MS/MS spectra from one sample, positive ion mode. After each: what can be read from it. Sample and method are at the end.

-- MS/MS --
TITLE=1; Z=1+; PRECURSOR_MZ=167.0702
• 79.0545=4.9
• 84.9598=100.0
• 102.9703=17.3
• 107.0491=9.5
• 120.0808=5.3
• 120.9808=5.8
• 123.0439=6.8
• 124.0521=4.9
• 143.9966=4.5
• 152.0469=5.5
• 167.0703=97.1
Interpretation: By mass alone: 123.0439 C7H7O2+, 107.0491 C7H7O+. RT = 4.3 min

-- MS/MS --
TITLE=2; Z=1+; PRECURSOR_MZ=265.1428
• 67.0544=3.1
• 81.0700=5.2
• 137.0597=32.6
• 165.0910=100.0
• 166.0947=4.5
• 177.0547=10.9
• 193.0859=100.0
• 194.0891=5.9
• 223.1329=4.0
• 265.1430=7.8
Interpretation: Ion C15H21O4+, likely [M+H]+ of C15H20O4; structure open. RT = 4.4 min.
Assigned peaks: 265.1430 precursor | 223.1329 C13H19O3+ | 193.0859 C11H13O3+ | 177.0547 C10H9O3+ | 165.0910 C10H13O2+ | 137.0597 C8H9O2+ | 81.0700 C6H9+

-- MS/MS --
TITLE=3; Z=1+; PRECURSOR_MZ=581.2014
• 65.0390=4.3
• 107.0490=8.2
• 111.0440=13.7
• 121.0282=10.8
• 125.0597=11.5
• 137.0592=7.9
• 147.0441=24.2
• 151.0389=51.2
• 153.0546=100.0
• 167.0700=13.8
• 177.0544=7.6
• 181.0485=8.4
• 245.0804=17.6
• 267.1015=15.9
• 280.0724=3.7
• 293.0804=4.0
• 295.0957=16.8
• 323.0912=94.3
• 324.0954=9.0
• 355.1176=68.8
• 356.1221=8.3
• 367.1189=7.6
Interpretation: Tentative composition C31H33O11+. RT = 4.3 min.
Assigned peaks: 367.1189 C21H19O6+ | 355.1176 C20H19O6+ | 323.0912 C19H15O5+ | 295.0957 C18H15O4+ | 293.0804 C18H13O4+ | 267.1015 C17H15O3+ | 245.0804 C14H13O4+ | 181.0485 C9H9O4+ | 177.0544 C10H9O3+ | 167.0700 C9H11O3+ | 153.0546 C8H9O3+ | 151.0389 C8H7O3+ | 147.0441 C9H7O2+ | 137.0592 C8H9O2+ | 125.0597 C7H9O2+ | 121.0282 C7H5O2+ | 111.0440 C6H7O2+ | 107.0490 C7H7O+ | 65.0390 C5H5+

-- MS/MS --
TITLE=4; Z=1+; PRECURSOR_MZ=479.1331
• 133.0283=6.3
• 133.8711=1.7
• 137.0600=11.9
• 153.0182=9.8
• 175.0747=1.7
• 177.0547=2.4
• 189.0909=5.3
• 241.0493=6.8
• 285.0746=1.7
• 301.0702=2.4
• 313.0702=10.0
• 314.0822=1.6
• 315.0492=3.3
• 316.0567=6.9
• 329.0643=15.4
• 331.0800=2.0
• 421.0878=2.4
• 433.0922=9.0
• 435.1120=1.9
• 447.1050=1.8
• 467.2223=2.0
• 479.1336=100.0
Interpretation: Ion C26H23O9+, likely [M+H]+ of C26H22O9; structure open. RT = 4.3 min.
Assigned peaks: 479.1336 precursor | 433.0922 C24H17O8+ | 331.0800 C17H15O7+ | 329.0643 C17H13O7+ | 316.0567 C16H12O7+• | 315.0492 C16H11O7+ | 313.0702 C17H13O6+ | 301.0702 C16H13O6+ | 285.0746 C16H13O5+ | 241.0493 C14H9O4+ | 189.0909 C12H13O2+ | 177.0547 C10H9O3+ | 175.0747 C11H11O2+ | 153.0182 C7H5O4+ | 137.0600 C8H9O2+ | 133.0283 C8H5O2+

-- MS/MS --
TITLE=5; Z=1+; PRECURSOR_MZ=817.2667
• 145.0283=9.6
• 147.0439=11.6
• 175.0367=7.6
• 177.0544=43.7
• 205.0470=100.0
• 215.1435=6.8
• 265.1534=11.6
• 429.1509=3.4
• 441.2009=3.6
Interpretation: Tentative composition C41H46NaO16+. RT = 4.3 min.
Assigned peaks: 215.1435 C15H19O+ | 205.0470 C9H10NaO4+ | 177.0544 C10H9O3+ | 175.0367 C8H8NaO3+ | 147.0439 C9H7O2+ | 145.0283 C9H5O2+

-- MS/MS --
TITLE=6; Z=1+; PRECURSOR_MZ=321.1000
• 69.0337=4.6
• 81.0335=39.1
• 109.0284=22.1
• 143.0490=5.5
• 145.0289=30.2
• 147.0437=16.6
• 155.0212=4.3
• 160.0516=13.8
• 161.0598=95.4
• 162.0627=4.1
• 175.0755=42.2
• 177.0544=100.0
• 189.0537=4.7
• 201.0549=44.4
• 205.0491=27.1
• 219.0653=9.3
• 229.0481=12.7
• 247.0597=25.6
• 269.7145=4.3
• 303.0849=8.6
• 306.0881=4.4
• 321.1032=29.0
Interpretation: By mass alone: 109.0284 C6H5O2+, 81.0335 C5H5O+. Ranked ion formulas (unconfirmed): C16H18ClN2O3+ (82% of fragment height). RT = 4.3 min

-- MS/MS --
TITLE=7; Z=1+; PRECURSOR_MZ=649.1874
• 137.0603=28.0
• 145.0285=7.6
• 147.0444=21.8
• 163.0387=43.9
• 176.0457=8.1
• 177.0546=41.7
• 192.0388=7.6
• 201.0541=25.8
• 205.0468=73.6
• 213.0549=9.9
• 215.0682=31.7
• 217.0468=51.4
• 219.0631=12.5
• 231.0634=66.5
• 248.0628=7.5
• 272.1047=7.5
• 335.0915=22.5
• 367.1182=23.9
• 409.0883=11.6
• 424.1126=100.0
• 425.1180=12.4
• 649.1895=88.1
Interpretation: Ion C32H34NaO13+, likely [M+Na]+ of C32H34O13; structure open. Another ion of the same compound would help confirm this. RT = 4.3 min.
Assigned peaks: 649.1895 precursor | 424.1126 C21H21NaO8+• | 409.0883 C20H18NaO8+ | 367.1182 C21H19O6+ | 335.0915 C20H15O5+ | 231.0634 C11H12NaO4+ | 219.0631 C10H12NaO4+ | 217.0468 C10H10NaO4+ | 215.0682 C11H12NaO3+ | 213.0549 C13H9O3+ | 205.0468 C9H10NaO4+ | 201.0541 C12H9O3+ | 177.0546 C10H9O3+ | 163.0387 C9H7O3+ | 147.0444 C9H7O2+ | 145.0285 C9H5O2+ | 137.0603 C8H9O2+

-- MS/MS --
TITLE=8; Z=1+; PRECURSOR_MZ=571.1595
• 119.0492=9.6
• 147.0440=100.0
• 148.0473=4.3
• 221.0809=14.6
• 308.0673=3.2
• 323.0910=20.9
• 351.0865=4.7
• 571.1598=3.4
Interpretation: Tentative composition C32H27O10+. RT = 4.4 min.
Assigned peaks: 571.1598 precursor | 351.0865 C20H15O6+ | 323.0910 C19H15O5+ | 221.0809 C12H13O4+ | 147.0440 C9H7O2+ | 119.0492 C8H7O+

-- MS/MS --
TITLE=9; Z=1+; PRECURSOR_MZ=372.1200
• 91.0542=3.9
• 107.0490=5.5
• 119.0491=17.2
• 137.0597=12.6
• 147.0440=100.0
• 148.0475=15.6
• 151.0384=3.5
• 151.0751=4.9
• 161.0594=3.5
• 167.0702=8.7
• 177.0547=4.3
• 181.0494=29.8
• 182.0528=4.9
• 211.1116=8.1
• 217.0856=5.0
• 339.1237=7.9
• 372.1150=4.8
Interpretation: Tentative composition C21H19NNaO4+. Another ion of the same compound would help confirm this. RT = 4.4 min.
Assigned peaks: 217.0856 C13H13O3+ | 211.1116 C15H15O+ | 181.0494 C9H9O4+ | 177.0547 C10H9O3+ | 167.0702 C9H11O3+ | 151.0751 C9H11O2+ | 147.0440 C9H7O2+ | 137.0597 C8H9O2+ | 119.0491 C8H7O+ | 107.0490 C7H7O+

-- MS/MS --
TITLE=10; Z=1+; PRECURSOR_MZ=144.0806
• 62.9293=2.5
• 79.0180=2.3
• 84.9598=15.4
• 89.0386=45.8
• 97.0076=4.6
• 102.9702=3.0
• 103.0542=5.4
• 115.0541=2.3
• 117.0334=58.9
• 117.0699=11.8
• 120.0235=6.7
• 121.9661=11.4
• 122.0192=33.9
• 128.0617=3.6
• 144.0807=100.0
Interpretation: Tentative composition C10H10N+. RT = 4.4 min

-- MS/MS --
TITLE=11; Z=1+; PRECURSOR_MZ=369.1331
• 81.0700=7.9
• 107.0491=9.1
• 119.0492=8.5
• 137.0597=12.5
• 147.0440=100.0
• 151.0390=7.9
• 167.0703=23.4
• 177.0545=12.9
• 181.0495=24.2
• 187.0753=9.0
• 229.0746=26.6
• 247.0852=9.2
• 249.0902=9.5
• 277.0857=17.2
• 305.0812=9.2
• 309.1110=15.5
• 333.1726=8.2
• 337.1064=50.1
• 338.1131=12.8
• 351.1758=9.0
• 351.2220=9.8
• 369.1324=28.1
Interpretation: Tentative composition C21H21O6+. RT = 4.5 min.
Assigned peaks: 369.1324 precursor | 337.1064 C20H17O5+ | 309.1110 C19H17O4+ | 305.0812 C19H13O4+ | 277.0857 C18H13O3+ | 249.0902 C17H13O2+ | 187.0753 C12H11O2+ | 181.0495 C9H9O4+ | 177.0545 C10H9O3+ | 167.0703 C9H11O3+ | 151.0390 C8H7O3+ | 147.0440 C9H7O2+ | 137.0597 C8H9O2+ | 119.0492 C8H7O+ | 107.0491 C7H7O+ | 81.0700 C6H9+

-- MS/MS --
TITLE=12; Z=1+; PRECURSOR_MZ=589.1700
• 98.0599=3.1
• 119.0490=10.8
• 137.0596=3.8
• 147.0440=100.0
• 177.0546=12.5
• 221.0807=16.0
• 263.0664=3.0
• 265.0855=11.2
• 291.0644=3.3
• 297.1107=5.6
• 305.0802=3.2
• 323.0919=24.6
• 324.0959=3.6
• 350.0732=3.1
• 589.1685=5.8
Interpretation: Tentative composition C32H29O11+. RT = 4.3 min.
Assigned peaks: 589.1685 precursor | 323.0919 C19H15O5+ | 265.0855 C17H13O3+ | 221.0807 C12H13O4+ | 177.0546 C10H9O3+ | 147.0440 C9H7O2+ | 119.0490 C8H7O+

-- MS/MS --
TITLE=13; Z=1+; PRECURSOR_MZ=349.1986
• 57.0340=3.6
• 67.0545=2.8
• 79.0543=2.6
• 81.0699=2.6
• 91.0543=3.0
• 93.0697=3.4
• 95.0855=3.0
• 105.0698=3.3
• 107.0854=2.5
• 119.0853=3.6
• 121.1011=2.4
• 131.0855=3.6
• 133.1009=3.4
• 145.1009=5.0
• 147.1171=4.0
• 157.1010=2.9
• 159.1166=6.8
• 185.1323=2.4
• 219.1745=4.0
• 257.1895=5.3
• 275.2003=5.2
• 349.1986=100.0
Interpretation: Ion C18H30NaO5+, likely [M+Na]+ of C18H30O5; structure open. RT = 4.3 min.
Assigned peaks: 349.1986 precursor | 275.2003 C18H27O2+ | 257.1895 C18H25O+ | 219.1745 C15H23O+ | 185.1323 C14H17+ | 159.1166 C12H15+ | 157.1010 C12H13+ | 147.1171 C11H15+ | 145.1009 C11H13+ | 133.1009 C10H13+ | 131.0855 C10H11+ | 121.1011 C9H13+ | 119.0853 C9H11+ | 107.0854 C8H11+ | 105.0698 C8H9+ | 95.0855 C7H11+ | 93.0697 C7H9+ | 91.0543 C7H7+ | 81.0699 C6H9+ | 79.0543 C6H7+ | 67.0545 C5H7+ | 57.0340 C3H5O+

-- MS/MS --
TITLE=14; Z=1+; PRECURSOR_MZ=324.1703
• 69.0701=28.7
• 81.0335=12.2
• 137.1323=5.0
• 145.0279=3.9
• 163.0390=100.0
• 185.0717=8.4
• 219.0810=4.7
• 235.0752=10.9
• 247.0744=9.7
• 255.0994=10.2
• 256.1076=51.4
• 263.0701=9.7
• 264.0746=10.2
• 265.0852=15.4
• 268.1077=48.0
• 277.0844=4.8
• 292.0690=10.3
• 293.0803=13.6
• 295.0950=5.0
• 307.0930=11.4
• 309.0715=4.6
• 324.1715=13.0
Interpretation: Composition C19H22N3O2+; not identified further. Class: Carboxylic acids and derivatives. A better scan would help confirm this. RT = 4.3 min.
Assigned peaks: 324.1715 precursor | 268.1077 C15H14N3O2+ | 256.1076 C14H14N3O2+ | 255.0994 C14H13N3O2+• | 235.0752 C16H11O2+ | 219.0810 C16H11O+ | 185.0717 C11H9N2O+ | 137.1323 C10H17+ | 81.0335 C5H5O+ | 69.0701 C5H9+

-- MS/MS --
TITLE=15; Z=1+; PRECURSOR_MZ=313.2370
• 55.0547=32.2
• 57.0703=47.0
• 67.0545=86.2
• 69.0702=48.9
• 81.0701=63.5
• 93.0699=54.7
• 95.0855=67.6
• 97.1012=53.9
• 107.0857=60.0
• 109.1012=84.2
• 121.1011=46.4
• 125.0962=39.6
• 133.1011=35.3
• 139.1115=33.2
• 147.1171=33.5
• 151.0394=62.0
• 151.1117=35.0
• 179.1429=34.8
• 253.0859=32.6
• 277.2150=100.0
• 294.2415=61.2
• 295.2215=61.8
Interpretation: Composition C18H33O4+; not identified further. RT = 4.4 min.
Assigned peaks: 179.1429 C12H19O+ | 151.1117 C10H15O+ | 147.1171 C11H15+ | 139.1115 C9H15O+ | 133.1011 C10H13+ | 125.0962 C8H13O+ | 121.1011 C9H13+ | 109.1012 C8H13+ | 107.0857 C8H11+ | 97.1012 C7H13+ | 95.0855 C7H11+ | 93.0699 C7H9+ | 81.0701 C6H9+ | 69.0702 C5H9+ | 67.0545 C5H7+ | 57.0703 C4H9+ | 55.0547 C4H7+

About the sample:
Source given for the study: C57BL/6N
Mass spectrometer: Q Exactive
Sample metadata: extract: methanol-water (1:1); latitude and longitude as deposited: 42.06 N, 87.67 W; time: post stress; material: rodent bedding; method: C18 reverse phase, positive mode, Q Exactive
Study: ONR Primary - Stool
Tags: sleep, GNPS, ONR, Stool, Metabolomics
Repository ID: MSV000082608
